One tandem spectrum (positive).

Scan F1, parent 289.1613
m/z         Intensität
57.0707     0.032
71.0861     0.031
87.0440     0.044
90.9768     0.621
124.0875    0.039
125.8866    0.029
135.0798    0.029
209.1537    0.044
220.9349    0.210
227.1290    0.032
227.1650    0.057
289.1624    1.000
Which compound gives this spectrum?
Ion formula probably C12H26NaO6+. This ion alone may not settle the call. RT 1.8 min.

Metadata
Source: Homo sapiens
Mass spectrometer: Q Exactive
Method: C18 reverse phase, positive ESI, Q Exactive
Extract: ethanol-water (9:1)
Time: day 7
Material: oral cavity swab
Keywords: SEED, untargeted metabolomics, fecal
